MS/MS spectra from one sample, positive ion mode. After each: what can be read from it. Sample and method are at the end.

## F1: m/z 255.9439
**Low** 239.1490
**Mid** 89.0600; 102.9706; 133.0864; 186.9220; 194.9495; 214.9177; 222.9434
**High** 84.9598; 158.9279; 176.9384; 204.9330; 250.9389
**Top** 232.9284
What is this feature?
Reads as inorganic or metal-containing ion. It comes off at 1.7 min.

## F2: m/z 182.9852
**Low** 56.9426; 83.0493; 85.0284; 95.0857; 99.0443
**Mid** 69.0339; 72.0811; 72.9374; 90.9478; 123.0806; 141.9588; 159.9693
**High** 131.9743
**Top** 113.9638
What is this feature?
Reads as inorganic or metal-containing ion. It comes off at 1.7 min.

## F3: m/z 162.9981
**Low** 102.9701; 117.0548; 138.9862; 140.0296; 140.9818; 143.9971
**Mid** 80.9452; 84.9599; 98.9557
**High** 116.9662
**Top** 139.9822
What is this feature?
Reads as inorganic or metal-containing ion. A better scan would help confirm this. It comes off at 1.7 min.

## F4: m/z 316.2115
**Low** 62.0605; 81.0703; 84.9598; 102.0550; 115.0385; 122.0967; 196.1619; 216.1242; 232.9287; 294.8416
**Mid** 123.1169 [C9H15+]
**High** 316.2124 [C16H30NO5+ (precursor)]
**Top** 102.0914 [C5H12NO+]
Which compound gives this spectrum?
Ion C16H30NO5+, likely [M+H]+ of C16H29NO5; structure open. Class: Fatty Acyls. It comes off at 1.8 min.
Structure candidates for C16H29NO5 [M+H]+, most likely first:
COC(=O)CCC(=O)OCCN1C(C)(C)CC(O)CC1(C)C, p=11%
CC1(C)CC(OC(=O)CCCC(=O)O)CC(C)(C)N1CCO (in silico), p=3%
COC(=O)CCC(=O)OC1CC(C)(C)N(CCO)C(C)(C)C1 (in silico), p=3%
none of these, p=83%

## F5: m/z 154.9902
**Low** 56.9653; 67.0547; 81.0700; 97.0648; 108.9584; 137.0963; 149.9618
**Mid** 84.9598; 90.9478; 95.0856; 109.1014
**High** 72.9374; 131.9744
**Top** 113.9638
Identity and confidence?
Reads as inorganic or metal-containing ion. It comes off at 1.9 min.

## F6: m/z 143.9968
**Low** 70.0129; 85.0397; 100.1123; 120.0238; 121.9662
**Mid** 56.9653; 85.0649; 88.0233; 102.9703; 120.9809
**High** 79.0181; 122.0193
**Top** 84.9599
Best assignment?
Reads as inorganic or metal-containing ion. A better scan would help confirm this. It comes off at 1.9 min.

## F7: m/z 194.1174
**Low** 89.0597; 107.0492 [C7H7O+ (loss of C4H9NO)]; 125.0597; 136.0474; 170.9735
**Mid** 58.0656 [C3H8N+]
**High** 135.0441 [C8H7O2+ (loss of C3H9N)]
**Top** 194.1175 [C11H16NO2+ (precursor)]
Identity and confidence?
Ion C11H16NO2+, likely [M]+ of C11H16NO2; structure open. It comes off at 1.9 min.
Structure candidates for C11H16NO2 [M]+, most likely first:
(4-carboxyphenyl)methyl-trimethylazanium, C[N+](C)(C)Cc1ccc(C(=O)O)cc1, p=57%
(3-carboxyphenyl)methyl-trimethylazanium, C[N+](C)(C)Cc1cccc(C(=O)O)c1, p=6%
none of these, p=37%

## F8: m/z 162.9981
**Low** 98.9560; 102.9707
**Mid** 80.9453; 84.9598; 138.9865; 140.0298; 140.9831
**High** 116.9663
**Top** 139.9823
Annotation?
Reads as inorganic or metal-containing ion. It comes off at 2.0 min.

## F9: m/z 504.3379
**Mid** 87.0442 [C4H7O2+]; 103.0389 [C4H7O3+]; 137.8566; 177.1128 [C8H17O4+]; 298.0952; 459.2797 [C20H43O11+ (loss of C2H7N)]
**Top** 89.0599 [C4H9O2+]; 133.0860 [C6H13O3+]
Identity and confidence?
[M+NH4]+ of C22H46O11; best candidate, uncertain: CCOCCOCCOCCOCCOCCOCCOCCOCCOCCOCCO. It comes off at 2.0 min.
Structure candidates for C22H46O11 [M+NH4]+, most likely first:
CCOCCOCCOCCOCCOCCOCCOCCOCCOCCOCCO, p=63%
OCCOCCOCCOCCOCCCCOCCOCCOCCOCCOCCO, p=3%
none of these, p=34%

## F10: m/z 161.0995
**Low** 55.0547 [C4H7+]; 57.0703 [C4H9+]; 62.9903 [CH3OS+ (loss of C7H14)]; 67.0546 [C5H7+ (loss of C3H10OS)]; 73.0109 [C3H5S+ (loss of C5H12O)]; 87.0264 [C4H7S+ (loss of C4H10O)]; 101.0420 [C5H9S+ (loss of C3H8O)]; 105.0369 [C4H9OS+ (loss of C4H8)]
**Mid** 91.0212 [C3H7OS+ (loss of C5H10)]; 109.1012 [C8H13+ (loss of H4OS)]; 111.1168 [C8H15+ (loss of H2OS)]
**High** 77.0058 [C2H5OS+ (loss of C6H12)]
**Top** 69.0702 [C5H9+ (loss of C3H8OS)]; 161.0996 [C8H17OS+ (precursor)]
Which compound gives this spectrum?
Ion C8H17OS+, likely [M+H]+ of C8H16OS; structure open. It comes off at 2.2 min.
Structure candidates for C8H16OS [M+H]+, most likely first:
1-sulfinyloctane, CCCCCCCC=S=O, p=22%
3-butyl-1-oxido-2,3,4,5-tetrahydrothiophen-1-ium, CCCCC1CC[S+]([O-])C1, p=4%
2,4,6-trimethylthiane 1-oxide, CC1CC(C)S(=O)C(C)C1, p=4%
none of these, p=70%

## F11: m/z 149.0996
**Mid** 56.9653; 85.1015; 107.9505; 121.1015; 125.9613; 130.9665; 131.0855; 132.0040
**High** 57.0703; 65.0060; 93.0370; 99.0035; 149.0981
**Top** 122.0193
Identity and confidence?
Ion formula probably C7H17OS+. It comes off at 2.2 min.

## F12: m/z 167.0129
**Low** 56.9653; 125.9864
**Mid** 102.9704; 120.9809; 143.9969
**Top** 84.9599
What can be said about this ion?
Reads as inorganic or metal-containing ion. It comes off at 2.4 min.

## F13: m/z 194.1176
**Low** 59.0496; 89.0600; 107.0494 [C7H7O+ (loss of C4H9NO)]; 136.0476; 174.0903
**Mid** 58.0656 [C3H8N+]
**High** 135.0441 [C8H7O2+ (loss of C3H9N)]
**Top** 194.1178 [C11H16NO2+ (precursor)]
What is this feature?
Ion C11H16NO2+, likely [M]+ of C11H16NO2; structure open. It comes off at 2.5 min.
Structure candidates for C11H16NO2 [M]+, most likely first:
(4-carboxyphenyl)methyl-trimethylazanium, C[N+](C)(C)Cc1ccc(C(=O)O)cc1, p=57%
(3-carboxyphenyl)methyl-trimethylazanium, C[N+](C)(C)Cc1cccc(C(=O)O)c1, p=6%
none of these, p=37%

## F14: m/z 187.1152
**Low** 69.0705 [C5H9+]; 105.9349; 111.1169 [C8H15+ (loss of C2H4OS)]; 123.9455; 128.9508; 181.9510
**Mid** 55.9349; 77.0059 [C2H5OS+]; 81.0700 [C6H9+]; 84.9598; 95.0855 [C7H11+ (loss of C3H8OS)]; 137.1326 [C10H17+ (loss of H2OS)]; 163.9401
**Top** 187.1152 [C10H19OS+ (precursor)]
What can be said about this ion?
Ion C10H19OS+, likely [M+H]+ of C10H18OS; structure open. A better scan would help confirm this. It comes off at 2.6 min.
Structure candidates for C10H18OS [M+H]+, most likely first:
2-hydroxysulfanyl-1,7,7-trimethylbicyclo[2.2.1]heptane, CC1(C)C2CCC1(C)C(SO)C2, p=13%
none of these, p=87%

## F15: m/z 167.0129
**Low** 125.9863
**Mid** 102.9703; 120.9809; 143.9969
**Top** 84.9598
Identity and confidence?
Reads as inorganic or metal-containing ion. It comes off at 2.6 min.

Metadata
Source given for the study: environmental samples
Mass spectrometer: Q Exactive
Preparation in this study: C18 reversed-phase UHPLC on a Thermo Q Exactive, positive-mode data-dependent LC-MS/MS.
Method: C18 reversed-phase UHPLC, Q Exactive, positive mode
Title: EMP 500 Metabolomics
Tags: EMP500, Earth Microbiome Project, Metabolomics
